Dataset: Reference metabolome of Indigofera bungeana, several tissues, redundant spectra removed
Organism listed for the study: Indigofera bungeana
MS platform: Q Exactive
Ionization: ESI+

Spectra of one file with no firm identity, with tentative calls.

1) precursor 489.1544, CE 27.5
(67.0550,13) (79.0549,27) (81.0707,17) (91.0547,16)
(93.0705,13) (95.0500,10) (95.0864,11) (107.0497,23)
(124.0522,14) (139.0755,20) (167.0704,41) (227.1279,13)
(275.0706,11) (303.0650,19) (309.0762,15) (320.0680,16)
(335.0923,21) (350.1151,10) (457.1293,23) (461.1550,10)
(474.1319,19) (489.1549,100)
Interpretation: Likely formula C28H24O8 ([M+H]+, ion C28H25O8+).
Structure candidates for C28H24O8 [M+H]+, most likely first: COc1cc(C2COc3cc4ccc5c(O)c(O)c(OC)c6c5c4c(c3C2=O)CC6)cc(OC)c1O (in silico): 0.12; other: 0.88
Assigned peaks: 67.0550 C5H7+; 79.0549 C6H7+; 81.0707 C6H9+; 91.0547 C7H7+; 93.0705 C7H9+; 95.0500 C6H7O+; 95.0864 C7H11+; 107.0497 C7H7O+; 124.0522 C7H8O2+•; 139.0755 C8H11O2+; 167.0704 C9H11O3+; 275.0706 C18H11O3+; 303.0650 C19H11O4+; 309.0762 C18H13O5+; 320.0680 C19H12O5+•; 335.0923 C20H15O5+; 350.1151 C21H18O5+•; 457.1293 C27H21O7+ (loss of CH4O); 474.1319 C27H22O8+•; 489.1549 C28H25O8+ (precursor)

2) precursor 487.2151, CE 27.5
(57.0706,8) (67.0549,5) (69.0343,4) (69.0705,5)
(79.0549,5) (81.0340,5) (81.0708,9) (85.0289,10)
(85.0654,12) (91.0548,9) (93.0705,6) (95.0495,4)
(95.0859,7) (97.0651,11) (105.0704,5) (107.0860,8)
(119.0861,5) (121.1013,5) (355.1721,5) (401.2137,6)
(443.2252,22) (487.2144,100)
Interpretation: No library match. No confident formula. Precursor loses CO2 to 443.2252, C5H8O4 to 355.1721. Low-mass fragments fit 121.1013 C9H13+, 119.0861 C9H11+, 107.0860 C8H11+, 105.0704 C8H9+, 97.0651 C6H9O+, 95.0859 C7H11+, 95.0495 C6H7O+, 85.0289 C4H5O2+.

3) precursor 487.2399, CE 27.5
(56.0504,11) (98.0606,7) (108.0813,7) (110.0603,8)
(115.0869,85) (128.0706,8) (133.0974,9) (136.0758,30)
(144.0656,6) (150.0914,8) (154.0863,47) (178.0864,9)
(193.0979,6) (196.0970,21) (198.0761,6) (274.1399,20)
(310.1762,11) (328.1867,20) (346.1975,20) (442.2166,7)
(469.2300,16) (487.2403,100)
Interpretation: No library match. Formula candidates: C21H35N4O9+, score 0.51. Top candidate: [M+H]+ of C21H34N4O9. If C21H35N4O9+: peaks explained: 469.2300 C21H33N4O8+, 346.1975 C15H28N3O6+, 328.1867 C15H26N3O5+, 310.1762 C15H24N3O4+, 274.1399 C11H20N3O5+, 198.0761 C9H12NO4+, 196.0970 C10H14NO3+, 193.0979 C10H13N2O2+, 178.0864 C10H12NO2+, 154.0863 C8H12NO2+, 150.0914 C9H12NO+, 144.0656 C6H10NO3+, 136.0758 C8H10NO+, 133.0974 C5H13N2O2+, 128.0706 C6H10NO2+, 115.0869 C5H11N2O+, 110.0603 C6H8NO+, 108.0813 C7H10N+, 98.0606 C5H8NO+, 56.0504 C3H6N+. Precursor loses H2O to 469.2300.

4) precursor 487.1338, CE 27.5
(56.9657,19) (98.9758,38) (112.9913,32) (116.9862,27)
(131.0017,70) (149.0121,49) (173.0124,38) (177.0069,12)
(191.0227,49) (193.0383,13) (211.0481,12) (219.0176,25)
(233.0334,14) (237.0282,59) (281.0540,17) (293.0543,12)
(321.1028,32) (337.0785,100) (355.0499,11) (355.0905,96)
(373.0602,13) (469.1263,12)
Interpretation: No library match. No confident formula.

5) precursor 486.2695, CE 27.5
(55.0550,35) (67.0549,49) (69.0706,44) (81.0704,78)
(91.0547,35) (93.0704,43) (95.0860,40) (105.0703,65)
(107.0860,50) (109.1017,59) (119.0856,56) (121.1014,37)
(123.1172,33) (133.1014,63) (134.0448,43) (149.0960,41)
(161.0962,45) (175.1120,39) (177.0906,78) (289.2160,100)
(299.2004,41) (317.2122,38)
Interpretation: Best ion formula, uncertain: C24H40NO9+.
Assigned peaks: 55.0550 C4H7+; 67.0549 C5H7+; 69.0706 C5H9+; 81.0704 C6H9+; 91.0547 C7H7+; 93.0704 C7H9+; 95.0860 C7H11+; 105.0703 C8H9+; 107.0860 C8H11+; 109.1017 C8H13+; 119.0856 C9H11+; 121.1014 C9H13+; 123.1172 C9H15+; 133.1014 C10H13+; 134.0448 C4H8NO4+; 149.0960 C10H13O+; 161.0962 C11H13O+; 175.1120 C12H15O+; 177.0906 C11H13O2+; 289.2160 C19H29O2+; 317.2122 C20H29O3+

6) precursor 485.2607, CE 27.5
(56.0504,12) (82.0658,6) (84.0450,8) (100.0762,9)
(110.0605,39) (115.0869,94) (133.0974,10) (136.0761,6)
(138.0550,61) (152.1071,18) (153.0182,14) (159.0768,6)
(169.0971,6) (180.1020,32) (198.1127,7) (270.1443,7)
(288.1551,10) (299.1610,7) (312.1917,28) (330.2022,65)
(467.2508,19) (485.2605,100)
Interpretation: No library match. Formula candidates: C22H37N4O8+, score 0.43. Precursor loses H2O to 467.2508. Low-mass fragments fit 169.0971 C8H13N2O2+, 159.0768 C6H11N2O3+, 152.1071 C9H14NO+, 138.0550 C7H8NO2+, 136.0761 C8H10NO+, 133.0974 C5H13N2O2+, 115.0869 C5H11N2O+, 110.0605 C6H8NO+, 100.0762 C5H10NO+.

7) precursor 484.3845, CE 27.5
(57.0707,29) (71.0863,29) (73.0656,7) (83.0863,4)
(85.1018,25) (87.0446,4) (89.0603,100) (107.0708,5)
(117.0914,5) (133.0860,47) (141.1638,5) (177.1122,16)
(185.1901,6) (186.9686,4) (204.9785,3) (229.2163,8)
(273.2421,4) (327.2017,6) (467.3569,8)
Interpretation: [M+NH4]+ of C24H50O8; a weak lead is CCCCCCCCCCOCCOCCOCCOCCOCCOCCOCCO or something close to it.
Structure candidates for C24H50O8 [M+NH4]+, most likely first: CCCCCCCCCCOCCOCCOCCOCCOCCOCCOCCO: 0.68; other: 0.32
Assigned peaks: 57.0707 C4H9+; 71.0863 C5H11+; 73.0656 C4H9O+; 83.0863 C6H11+; 85.1018 C6H13+; 87.0446 C4H7O2+; 89.0603 C4H9O2+; 107.0708 C4H11O3+; 117.0914 C6H13O2+; 133.0860 C6H13O3+; 141.1638 C10H21+; 177.1122 C8H17O4+; 185.1901 C12H25O+; 229.2163 C14H29O2+; 327.2017 C14H31O8+; 467.3569 C24H51O8+ (loss of NH3)

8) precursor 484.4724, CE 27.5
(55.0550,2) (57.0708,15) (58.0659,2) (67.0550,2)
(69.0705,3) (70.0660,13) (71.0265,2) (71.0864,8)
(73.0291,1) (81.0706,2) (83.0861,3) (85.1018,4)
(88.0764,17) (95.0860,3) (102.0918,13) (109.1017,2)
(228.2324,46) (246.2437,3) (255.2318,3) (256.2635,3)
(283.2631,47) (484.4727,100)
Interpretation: Best ion formula, uncertain: C30H62NO3+.
Assigned peaks: 55.0550 C4H7+; 57.0708 C4H9+; 58.0659 C3H8N+; 67.0550 C5H7+; 69.0705 C5H9+; 70.0660 C4H8N+; 71.0864 C5H11+; 81.0706 C6H9+; 83.0861 C6H11+; 85.1018 C6H13+; 88.0764 C4H10NO+; 95.0860 C7H11+; 102.0918 C5H12NO+; 228.2324 C14H30NO+; 246.2437 C14H32NO2+; 255.2318 C16H31O2+; 256.2635 C16H34NO+; 283.2631 C18H35O2+; 484.4727 C30H62NO3+ (precursor)

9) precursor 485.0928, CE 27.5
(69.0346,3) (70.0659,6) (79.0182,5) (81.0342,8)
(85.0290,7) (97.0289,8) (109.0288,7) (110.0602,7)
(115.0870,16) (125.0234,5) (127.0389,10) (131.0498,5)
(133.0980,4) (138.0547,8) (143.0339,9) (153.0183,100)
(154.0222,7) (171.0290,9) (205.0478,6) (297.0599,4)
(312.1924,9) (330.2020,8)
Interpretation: [M+H]+ of C20H20O14; probably O=C(OCC1OC(OC(=O)c2cc(O)c(O)c(O)c2)C(O)C(O)C1O)c1cc(O)c(O)c(O)c1 or a near isomer.
Assigned peaks: 79.0182 C5H3O+; 81.0342 C5H5O+; 85.0290 C4H5O2+; 97.0289 C5H5O2+; 109.0288 C6H5O2+; 125.0234 C6H5O3+; 127.0389 C6H7O3+; 131.0498 C9H7O+; 143.0339 C6H7O4+; 153.0183 C7H5O4+; 171.0290 C7H7O5+; 297.0599 C13H13O8+

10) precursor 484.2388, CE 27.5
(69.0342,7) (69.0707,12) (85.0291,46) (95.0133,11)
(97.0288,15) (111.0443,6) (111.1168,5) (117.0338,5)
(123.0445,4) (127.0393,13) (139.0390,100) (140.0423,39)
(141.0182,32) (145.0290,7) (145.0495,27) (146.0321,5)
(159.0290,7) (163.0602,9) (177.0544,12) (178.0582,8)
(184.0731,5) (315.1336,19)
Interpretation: Likely formula C20H34O12 ([M+NH4]+, ion C20H38NO12+).
Assigned peaks: 69.0342 C4H5O+; 69.0707 C5H9+; 85.0291 C4H5O2+; 95.0133 C5H3O2+; 97.0288 C5H5O2+; 111.0443 C6H7O2+; 111.1168 C8H15+; 117.0338 C8H5O+; 123.0445 C7H7O2+; 127.0393 C6H7O3+; 139.0390 C7H7O3+; 141.0182 C6H5O4+; 145.0290 C9H5O2+; 145.0495 C6H9O4+; 159.0290 C6H7O5+; 163.0602 C6H11O5+; 177.0544 C10H9O3+

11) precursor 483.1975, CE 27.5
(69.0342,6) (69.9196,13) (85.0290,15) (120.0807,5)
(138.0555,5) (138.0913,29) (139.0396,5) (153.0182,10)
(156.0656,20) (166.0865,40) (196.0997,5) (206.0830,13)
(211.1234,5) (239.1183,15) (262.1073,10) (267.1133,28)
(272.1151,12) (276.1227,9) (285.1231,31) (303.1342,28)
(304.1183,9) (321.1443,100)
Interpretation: Likely formula C22H30N2O10 ([M+H]+, ion C22H31N2O10+).
Assigned peaks: 69.0342 C4H5O+; 85.0290 C4H5O2+; 120.0807 C8H10N+; 138.0555 C7H8NO2+; 138.0913 C8H12NO+; 139.0396 C7H7O3+; 153.0182 C7H5O4+; 156.0656 C7H10NO3+; 166.0865 C9H12NO2+; 206.0830 C14H10N2+•; 211.1234 C14H15N2+; 239.1183 C15H15N2O+; 262.1073 C14H16NO4+; 272.1151 C15H16N2O3+•; 276.1227 C15H18NO4+; 285.1231 C16H17N2O3+; 303.1342 C16H19N2O4+; 304.1183 C16H18NO5+; 321.1443 C16H21N2O5+

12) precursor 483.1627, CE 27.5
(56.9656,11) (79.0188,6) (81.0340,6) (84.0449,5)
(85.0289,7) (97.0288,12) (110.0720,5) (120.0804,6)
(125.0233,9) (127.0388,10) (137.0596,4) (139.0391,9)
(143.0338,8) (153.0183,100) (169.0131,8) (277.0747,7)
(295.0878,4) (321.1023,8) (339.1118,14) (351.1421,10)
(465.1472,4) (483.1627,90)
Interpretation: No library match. No confident formula. Low-mass fragments fit 143.0338 C6H7O4+, 139.0391 C7H7O3+, 127.0388 C6H7O3+, 125.0233 C6H5O3+, 120.0804 C8H10N+, 97.0288 C5H5O2+, 85.0289 C4H5O2+, 84.0449 C4H6NO+, 81.0340 C5H5O+.

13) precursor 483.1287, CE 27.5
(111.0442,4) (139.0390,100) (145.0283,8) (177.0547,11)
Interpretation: [M+H]+ of C25H22O10; a weak lead is Epigallocatechin-3-O-ferulate, COc1cc(C=CC(=O)OC2Cc3c(O)cc(O)cc3OC2c2cc(O)c(O)c(O)c2)ccc1O or something close to it.
Structure candidates for C25H22O10 [M+H]+, most likely first: Epigallocatechin-3-O-ferulate, COc1cc(C=CC(=O)OC2Cc3c(O)cc(O)cc3OC2c2cc(O)c(O)c(O)c2)ccc1O: 0.36; other: 0.64
Assigned peaks: 111.0442 C6H7O2+; 139.0390 C7H7O3+; 145.0283 C9H5O2+; 177.0547 C10H9O3+

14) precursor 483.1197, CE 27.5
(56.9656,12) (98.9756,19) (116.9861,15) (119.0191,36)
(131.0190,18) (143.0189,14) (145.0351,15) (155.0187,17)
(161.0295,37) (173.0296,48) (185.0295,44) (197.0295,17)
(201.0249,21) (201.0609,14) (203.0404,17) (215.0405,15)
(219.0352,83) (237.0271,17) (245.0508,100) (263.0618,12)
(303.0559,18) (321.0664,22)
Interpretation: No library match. Formula candidates: C22H24N2NaO7S+, score 0.10. Precursor loses C6H10O5 to 321.0664, C6H12O6 to 303.0559.

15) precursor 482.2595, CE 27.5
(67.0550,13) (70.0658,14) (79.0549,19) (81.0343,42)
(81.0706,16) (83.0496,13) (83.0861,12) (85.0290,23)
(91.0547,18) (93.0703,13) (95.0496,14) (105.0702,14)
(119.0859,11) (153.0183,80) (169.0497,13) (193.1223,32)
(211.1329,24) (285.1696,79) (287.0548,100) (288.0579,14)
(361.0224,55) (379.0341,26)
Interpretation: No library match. No confident formula. Low-mass fragments fit 169.0497 C8H9O4+, 119.0859 C9H11+, 105.0702 C8H9+, 95.0496 C6H7O+, 93.0703 C7H9+, 91.0547 C7H7+, 83.0496 C5H7O+. Often a marker: 91.0547 (benzyl or tropylium); isomers are possible.

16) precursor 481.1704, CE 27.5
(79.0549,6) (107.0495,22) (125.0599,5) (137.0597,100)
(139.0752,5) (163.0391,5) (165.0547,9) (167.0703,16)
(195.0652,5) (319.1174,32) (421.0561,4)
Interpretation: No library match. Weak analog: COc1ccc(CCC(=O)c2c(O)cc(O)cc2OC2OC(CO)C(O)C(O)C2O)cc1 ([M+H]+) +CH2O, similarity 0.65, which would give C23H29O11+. No confident formula. Precursor loses C6H10O5 to 319.1174. Low-mass fragments fit 137.0597 C8H9O2+, 107.0495 C7H7O+.

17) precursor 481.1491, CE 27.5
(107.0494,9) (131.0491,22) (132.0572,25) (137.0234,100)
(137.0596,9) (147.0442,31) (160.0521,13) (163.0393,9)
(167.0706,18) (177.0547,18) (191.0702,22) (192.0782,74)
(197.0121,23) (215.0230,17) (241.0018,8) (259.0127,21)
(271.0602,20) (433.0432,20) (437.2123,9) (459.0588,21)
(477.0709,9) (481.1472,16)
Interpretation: Likely formula C26H24O9 ([M+H]+, ion C26H25O9+).
Assigned peaks: 107.0494 C7H7O+; 131.0491 C9H7O+; 132.0572 C9H8O+•; 137.0234 C7H5O3+; 137.0596 C8H9O2+; 147.0442 C9H7O2+; 160.0521 C10H8O2+•; 163.0393 C9H7O3+; 167.0706 C9H11O3+; 177.0547 C10H9O3+; 191.0702 C11H11O3+; 192.0782 C11H12O3+•; 271.0602 C15H11O5+; 481.1472 C26H25O9+ (precursor)

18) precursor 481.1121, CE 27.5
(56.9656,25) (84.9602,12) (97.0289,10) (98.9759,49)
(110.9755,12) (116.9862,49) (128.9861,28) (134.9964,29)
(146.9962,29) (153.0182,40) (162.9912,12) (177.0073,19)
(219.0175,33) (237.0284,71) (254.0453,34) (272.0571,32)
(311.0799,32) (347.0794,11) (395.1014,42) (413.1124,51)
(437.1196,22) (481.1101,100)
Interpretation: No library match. No confident formula. Low-mass fragments fit 97.0289 C5H5O2+.

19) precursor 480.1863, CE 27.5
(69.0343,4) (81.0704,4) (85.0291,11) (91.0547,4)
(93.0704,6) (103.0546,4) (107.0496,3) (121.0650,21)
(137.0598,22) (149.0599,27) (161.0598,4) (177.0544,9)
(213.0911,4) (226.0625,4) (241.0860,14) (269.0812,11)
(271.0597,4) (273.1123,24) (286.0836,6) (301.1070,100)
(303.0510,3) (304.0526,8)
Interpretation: Likely formula C23H26O10 ([M+NH4]+, ion C23H30NO10+).
Assigned peaks: 85.0291 C4H5O2+; 93.0704 C7H9+; 121.0650 C8H9O+; 137.0598 C8H9O2+; 149.0599 C9H9O2+; 161.0598 C10H9O2+; 177.0544 C10H9O3+; 241.0860 C15H13O3+; 269.0812 C16H13O4+; 271.0597 C15H11O5+; 273.1123 C16H17O4+; 301.1070 C17H17O5+

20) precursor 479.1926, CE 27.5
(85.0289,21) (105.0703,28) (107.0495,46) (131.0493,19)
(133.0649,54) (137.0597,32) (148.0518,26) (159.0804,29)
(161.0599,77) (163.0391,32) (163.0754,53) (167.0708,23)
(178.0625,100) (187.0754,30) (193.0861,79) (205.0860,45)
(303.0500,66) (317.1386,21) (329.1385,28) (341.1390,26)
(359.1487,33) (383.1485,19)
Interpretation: Likely formula C24H30O10 ([M+H]+, ion C24H31O10+).
Assigned peaks: 85.0289 C4H5O2+; 105.0703 C8H9+; 107.0495 C7H7O+; 131.0493 C9H7O+; 133.0649 C9H9O+; 137.0597 C8H9O2+; 148.0518 C9H8O2+•; 159.0804 C11H11O+; 161.0599 C10H9O2+; 163.0391 C9H7O3+; 163.0754 C10H11O2+; 167.0708 C9H11O3+; 178.0625 C10H10O3+•; 187.0754 C12H11O2+; 193.0861 C11H13O3+; 205.0860 C12H13O3+; 303.0500 C15H11O7+; 317.1386 C18H21O5+; 329.1385 C19H21O5+; 341.1390 C20H21O5+; 359.1487 C20H23O6+; 383.1485 C22H23O6+ (loss of C2H8O4)

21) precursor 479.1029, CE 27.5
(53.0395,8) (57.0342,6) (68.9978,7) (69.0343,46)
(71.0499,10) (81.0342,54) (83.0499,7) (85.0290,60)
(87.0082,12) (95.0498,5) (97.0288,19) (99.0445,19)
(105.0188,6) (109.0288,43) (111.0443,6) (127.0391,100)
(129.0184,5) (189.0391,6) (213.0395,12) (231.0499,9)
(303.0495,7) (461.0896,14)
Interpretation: Likely formula C18H22O15 ([M+H]+, ion C18H23O15+).
Assigned peaks: 53.0395 C4H5+; 57.0342 C3H5O+; 68.9978 C3HO2+; 69.0343 C4H5O+; 71.0499 C4H7O+; 81.0342 C5H5O+; 83.0499 C5H7O+; 85.0290 C4H5O2+; 87.0082 C3H3O3+; 95.0498 C6H7O+; 97.0288 C5H5O2+; 99.0445 C5H7O2+; 105.0188 C3H5O4+; 109.0288 C6H5O2+; 111.0443 C6H7O2+; 127.0391 C6H7O3+; 129.0184 C5H5O4+; 189.0391 C7H9O6+; 213.0395 C9H9O6+; 231.0499 C9H11O7+; 303.0495 C15H11O7+

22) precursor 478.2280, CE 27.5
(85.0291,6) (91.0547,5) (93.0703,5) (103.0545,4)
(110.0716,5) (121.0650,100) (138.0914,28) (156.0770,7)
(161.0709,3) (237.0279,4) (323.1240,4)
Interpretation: Best ion formula, uncertain: C21H36NO11+.
Assigned peaks: 85.0291 C4H5O2+; 91.0547 C7H7+; 93.0703 C7H9+; 103.0545 C8H7+; 121.0650 C8H9O+
